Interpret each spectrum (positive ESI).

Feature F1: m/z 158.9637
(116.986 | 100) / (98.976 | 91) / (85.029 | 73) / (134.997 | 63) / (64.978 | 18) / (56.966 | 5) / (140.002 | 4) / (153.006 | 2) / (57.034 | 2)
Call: Reads as inorganic or metal-containing ion. Estimated probability 0.80. Observed at 360 s.

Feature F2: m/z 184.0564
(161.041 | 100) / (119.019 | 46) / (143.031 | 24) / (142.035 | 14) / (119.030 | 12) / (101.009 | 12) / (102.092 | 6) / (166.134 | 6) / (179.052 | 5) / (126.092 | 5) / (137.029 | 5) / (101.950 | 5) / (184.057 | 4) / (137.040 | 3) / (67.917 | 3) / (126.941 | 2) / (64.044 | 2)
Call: No confident formula. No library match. Observed at 367 s.

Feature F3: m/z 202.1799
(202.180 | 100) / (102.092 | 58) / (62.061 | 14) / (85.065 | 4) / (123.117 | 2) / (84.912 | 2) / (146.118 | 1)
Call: Tentatively 4-Hydroxy-1-(2-hydroxyethyl)-2,2,6,6-tetramethylpiperidine, CC1(C)CC(O)CC(C)(C)N1CCO or a related isomer (C11H23NO2, [M+H]+). Likely class: Piperidines. Estimated probability 0.53. Observed at 389 s.
Peak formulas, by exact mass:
62.061 = C2H8NO+
85.065 = C5H9O+
102.092 = C5H12NO+
123.117 = C9H15+ (loss of C2H9NO2)
202.180 = precursor
Chance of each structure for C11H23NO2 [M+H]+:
4-Hydroxy-1-(2-hydroxyethyl)-2,2,6,6-tetramethylpiperidine, CC1(C)CC(O)CC(C)(C)N1CCO: 39%
1-(2-hydroxyethyl)-2,2,5,6-tetramethylpiperidin-4-ol, CC1C(O)CC(C)(C)N(CCO)C1C: 4%
1-(2-hydroxyethyl)-2,2,5,5-tetramethylpiperidin-4-ol, CC1(C)CN(CCO)C(C)(C)CC1O: 4%
not listed: 53%

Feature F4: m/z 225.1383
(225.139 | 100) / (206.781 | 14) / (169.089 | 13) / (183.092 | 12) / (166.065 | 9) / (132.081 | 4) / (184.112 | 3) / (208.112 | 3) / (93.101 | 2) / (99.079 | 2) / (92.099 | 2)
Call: Likely formula C15H16N2 ([M+H]+, ion C15H17N2+). Estimated probability 0.84. Observed at 390 s.
Peak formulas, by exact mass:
132.081 = C9H10N+ (loss of C6H7N)
166.065 = C12H8N+ (loss of C3H9N)
169.089 = C12H11N+•
183.092 = C12H11N2+ (loss of C3H6)
184.112 = C13H14N+ (loss of C2H3N)
225.139 = precursor

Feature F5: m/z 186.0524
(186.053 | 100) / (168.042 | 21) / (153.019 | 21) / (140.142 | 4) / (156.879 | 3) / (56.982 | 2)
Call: Losses from the precursor: H2O to 168.042. Ranked ion formulas (unconfirmed): C9H9NNaO2+, score 0.13. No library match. Observed at 403 s.

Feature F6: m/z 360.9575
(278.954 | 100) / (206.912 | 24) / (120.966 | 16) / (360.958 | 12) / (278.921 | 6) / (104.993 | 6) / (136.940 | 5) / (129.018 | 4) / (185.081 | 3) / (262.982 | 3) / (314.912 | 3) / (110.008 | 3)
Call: Reads as inorganic or metal-containing ion. Estimated probability 0.80. Observed at 408 s.

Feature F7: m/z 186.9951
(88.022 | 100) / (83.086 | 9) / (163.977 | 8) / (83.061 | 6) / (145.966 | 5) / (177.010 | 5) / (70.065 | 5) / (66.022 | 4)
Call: No confident formula. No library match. Observed at 436 s.

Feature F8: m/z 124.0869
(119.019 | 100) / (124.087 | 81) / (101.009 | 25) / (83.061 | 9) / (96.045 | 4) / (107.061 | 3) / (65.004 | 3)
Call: Best ion formula, uncertain: C6H10N3+. The call may need more than this one scan. Much of the strong signal is not assigned to this ion. Observed at 443 s.

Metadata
Organism: Homo sapiens
Instrument: Q-Exactive HF
Sample metadata: time: before training; treatment: before mindfulness training (control)
Title: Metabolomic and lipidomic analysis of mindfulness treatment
